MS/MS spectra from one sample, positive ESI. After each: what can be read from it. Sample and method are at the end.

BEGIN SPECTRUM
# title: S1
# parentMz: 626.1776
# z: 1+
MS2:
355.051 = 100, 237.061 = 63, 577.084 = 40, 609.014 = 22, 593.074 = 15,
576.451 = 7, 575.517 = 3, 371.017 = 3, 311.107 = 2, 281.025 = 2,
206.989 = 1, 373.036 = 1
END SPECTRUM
Likely siloxane background ion. A better scan would help confirm this. Confidence 0.93. Elutes at 17.7 min.

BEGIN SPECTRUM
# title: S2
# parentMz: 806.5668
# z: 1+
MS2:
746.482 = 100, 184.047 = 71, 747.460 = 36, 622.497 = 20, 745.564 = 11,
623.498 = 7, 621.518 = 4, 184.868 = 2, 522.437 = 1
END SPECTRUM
Tentative composition C46H81NO8P+. Elutes at 17.6 min.

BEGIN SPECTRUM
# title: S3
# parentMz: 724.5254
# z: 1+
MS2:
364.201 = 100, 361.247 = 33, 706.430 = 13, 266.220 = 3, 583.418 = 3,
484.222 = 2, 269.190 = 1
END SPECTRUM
Ion formula C41H75NO7P+; adduct and structure open. Likely class: Glycerophospholipids. A better scan would help confirm this. Confidence 0.98. Elutes at 20.1 min.

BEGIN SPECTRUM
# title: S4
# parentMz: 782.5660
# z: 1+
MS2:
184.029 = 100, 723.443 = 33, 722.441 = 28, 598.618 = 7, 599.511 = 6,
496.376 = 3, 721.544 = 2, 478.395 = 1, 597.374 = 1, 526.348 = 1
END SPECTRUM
Tentative composition C44H81NO8P+. Elutes at 18.9 min.

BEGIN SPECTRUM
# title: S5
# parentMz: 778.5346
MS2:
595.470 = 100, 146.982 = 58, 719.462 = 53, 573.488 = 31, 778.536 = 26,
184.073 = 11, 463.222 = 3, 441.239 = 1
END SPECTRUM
Tentative composition C42H78NNaO8P+. Likely class: Glycerophospholipids. Confidence 0.51. Elutes at 17.7 min.
Peak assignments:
- m/z 778.536 C42H78NNaO8P+ precursor
- m/z 719.462 C39H69NaO8P+ loss of C3H9N
- m/z 573.488 C37H65O4+
- m/z 146.982 C2H5NaO4P+

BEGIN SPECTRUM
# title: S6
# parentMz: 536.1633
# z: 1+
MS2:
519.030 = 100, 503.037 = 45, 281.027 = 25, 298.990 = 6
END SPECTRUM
Likely siloxane background ion. A better scan would help confirm this. Confidence 0.93. Elutes at 18.4 min.

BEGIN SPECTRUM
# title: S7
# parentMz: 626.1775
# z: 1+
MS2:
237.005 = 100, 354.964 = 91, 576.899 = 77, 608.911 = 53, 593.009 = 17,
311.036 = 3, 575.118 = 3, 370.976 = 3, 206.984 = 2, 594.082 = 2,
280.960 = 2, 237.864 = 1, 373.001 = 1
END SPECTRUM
Likely siloxane background ion. A better scan would help confirm this. Confidence 0.93. Elutes at 17.4 min.

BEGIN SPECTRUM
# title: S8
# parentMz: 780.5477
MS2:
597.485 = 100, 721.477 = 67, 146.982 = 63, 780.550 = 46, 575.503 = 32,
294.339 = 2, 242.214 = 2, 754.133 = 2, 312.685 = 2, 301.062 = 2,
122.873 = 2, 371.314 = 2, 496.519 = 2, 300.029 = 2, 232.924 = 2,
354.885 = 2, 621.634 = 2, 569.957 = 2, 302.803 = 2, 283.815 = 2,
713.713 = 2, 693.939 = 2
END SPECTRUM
C42H80NNaO8P+; most likely C42H80NO8P as [M+Na]+. No structure assigned. Likely class: Glycerophospholipids. Confidence 0.82. Elutes at 18.9 min.
Peak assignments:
- m/z 780.550 C42H80NNaO8P+ precursor
- m/z 721.477 C39H71NaO8P+ loss of C3H9N
- m/z 575.503 C37H67O4+
- m/z 146.982 C2H5NaO4P+

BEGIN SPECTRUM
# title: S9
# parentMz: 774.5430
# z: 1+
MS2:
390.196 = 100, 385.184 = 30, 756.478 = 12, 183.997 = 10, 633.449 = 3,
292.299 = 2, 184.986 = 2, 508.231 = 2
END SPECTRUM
Ion formula C45H77NO7P+; adduct and structure open. Likely class: Glycerophospholipids. A better scan would help confirm this. Confidence 0.97. Elutes at 19.8 min.

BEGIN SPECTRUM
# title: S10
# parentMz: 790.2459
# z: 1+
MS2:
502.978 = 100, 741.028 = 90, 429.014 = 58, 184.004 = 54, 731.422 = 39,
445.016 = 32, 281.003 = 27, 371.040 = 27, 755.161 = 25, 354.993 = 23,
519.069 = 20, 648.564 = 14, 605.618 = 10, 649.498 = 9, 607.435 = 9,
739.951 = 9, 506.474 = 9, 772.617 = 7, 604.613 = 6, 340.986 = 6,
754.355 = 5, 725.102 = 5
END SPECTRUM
Likely siloxane background ion. A better scan would help confirm this. Confidence 0.93. Elutes at 17.2 min.

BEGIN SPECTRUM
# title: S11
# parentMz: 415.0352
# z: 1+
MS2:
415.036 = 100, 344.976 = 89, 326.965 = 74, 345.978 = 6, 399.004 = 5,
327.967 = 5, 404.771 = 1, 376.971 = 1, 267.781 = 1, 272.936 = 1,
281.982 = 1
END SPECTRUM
Likely inorganic or metal-containing ion. Confidence 0.80. Elutes at 18.5 min.

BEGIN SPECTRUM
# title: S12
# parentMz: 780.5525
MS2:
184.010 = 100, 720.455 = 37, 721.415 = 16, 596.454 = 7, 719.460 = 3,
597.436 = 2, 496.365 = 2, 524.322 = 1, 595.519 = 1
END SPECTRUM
Tentative composition C44H79NO8P+. Elutes at 17.6 min.

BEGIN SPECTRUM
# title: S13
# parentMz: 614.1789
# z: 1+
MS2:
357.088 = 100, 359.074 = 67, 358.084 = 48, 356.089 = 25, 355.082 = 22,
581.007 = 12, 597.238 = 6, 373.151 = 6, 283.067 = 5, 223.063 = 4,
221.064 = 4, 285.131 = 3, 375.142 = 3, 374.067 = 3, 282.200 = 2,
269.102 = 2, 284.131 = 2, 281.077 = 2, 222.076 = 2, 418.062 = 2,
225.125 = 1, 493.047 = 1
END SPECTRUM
Formula candidates: C29H32N3O10S+ 0.08. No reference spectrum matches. Elutes at 20.2 min.

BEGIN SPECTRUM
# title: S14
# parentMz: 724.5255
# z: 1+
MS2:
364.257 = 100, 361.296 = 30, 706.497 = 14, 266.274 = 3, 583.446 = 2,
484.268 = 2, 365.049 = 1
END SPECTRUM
Ion formula C41H75NO7P+; adduct and structure open. A better scan would help confirm this. Elutes at 20.2 min.

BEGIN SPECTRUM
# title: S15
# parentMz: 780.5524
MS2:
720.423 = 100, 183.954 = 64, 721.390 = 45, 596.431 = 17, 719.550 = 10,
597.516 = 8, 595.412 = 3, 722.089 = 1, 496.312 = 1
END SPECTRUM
Tentative composition C44H79NO8P+. A better scan would help confirm this. Some main peaks are unassigned, so the spectrum may be mixed. Elutes at 17.8 min.

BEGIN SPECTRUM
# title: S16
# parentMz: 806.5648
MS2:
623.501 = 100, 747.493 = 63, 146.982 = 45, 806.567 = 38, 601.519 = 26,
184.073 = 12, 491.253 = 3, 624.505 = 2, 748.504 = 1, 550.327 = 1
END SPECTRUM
Likely the lipid PC 36:3 (C44H82NO8P, [M+Na]+). Confidence 0.84. Elutes at 19.4 min.
Peak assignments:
- m/z 806.567 C44H82NNaO8P+ precursor
- m/z 747.493 C41H73NaO8P+ loss of C3H9N
- m/z 601.519 C39H69O4+
- m/z 146.982 C2H5NaO4P+

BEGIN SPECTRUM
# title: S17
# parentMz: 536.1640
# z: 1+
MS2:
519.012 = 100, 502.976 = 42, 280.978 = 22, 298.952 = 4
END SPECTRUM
Likely siloxane background ion. A better scan would help confirm this. Confidence 0.93. Elutes at 18.6 min.

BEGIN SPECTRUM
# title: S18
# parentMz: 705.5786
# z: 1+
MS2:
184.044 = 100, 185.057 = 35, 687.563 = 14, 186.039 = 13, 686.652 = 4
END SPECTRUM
Formula candidates: C40H82O7P+ 0.09. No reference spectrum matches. Elutes at 18.3 min.

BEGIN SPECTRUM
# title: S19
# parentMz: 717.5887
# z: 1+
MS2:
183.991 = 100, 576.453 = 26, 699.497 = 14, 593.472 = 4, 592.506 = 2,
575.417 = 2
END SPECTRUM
Tentative composition C40H82N2O6P+. Confidence 0.52. Elutes at 19.3 min.
Peak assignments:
- m/z 183.991 C7H5O4P+•

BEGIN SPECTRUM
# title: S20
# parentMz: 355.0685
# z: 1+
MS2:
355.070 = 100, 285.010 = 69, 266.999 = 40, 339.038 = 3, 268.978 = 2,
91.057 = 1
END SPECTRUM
Likely siloxane background ion. Confidence 0.95. Elutes at 20.3 min.

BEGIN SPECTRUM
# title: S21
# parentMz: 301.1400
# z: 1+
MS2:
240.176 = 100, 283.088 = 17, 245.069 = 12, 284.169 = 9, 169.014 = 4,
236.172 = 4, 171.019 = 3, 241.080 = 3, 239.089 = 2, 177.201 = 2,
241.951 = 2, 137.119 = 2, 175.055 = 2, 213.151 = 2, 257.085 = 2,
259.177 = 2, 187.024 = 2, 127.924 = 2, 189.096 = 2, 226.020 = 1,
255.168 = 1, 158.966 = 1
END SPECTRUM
Ion formula C16H22NaO4+; adduct and structure open. Another ion of the same compound would help confirm this. Elutes at 17.7 min.

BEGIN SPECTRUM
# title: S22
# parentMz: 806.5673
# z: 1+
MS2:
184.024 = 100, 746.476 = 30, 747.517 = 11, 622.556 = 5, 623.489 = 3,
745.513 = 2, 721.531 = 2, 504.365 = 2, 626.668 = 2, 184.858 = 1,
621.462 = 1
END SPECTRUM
C46H81NO8P+; most likely C46H80NO8P as [M+H]+. No structure assigned. A better scan would help confirm this. Confidence 0.73. Elutes at 17.9 min.
Peak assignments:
- m/z 747.517 C43H74NO7P+•
- m/z 622.556 C42H72NO2+
- m/z 184.024 C7H6NO5+

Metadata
Organism or sample type: Homo sapiens
Acquired on: LTQ Velos ETD
Material: blood plasma
Method: LC-MS/MS lipidomics positive mode
Clinical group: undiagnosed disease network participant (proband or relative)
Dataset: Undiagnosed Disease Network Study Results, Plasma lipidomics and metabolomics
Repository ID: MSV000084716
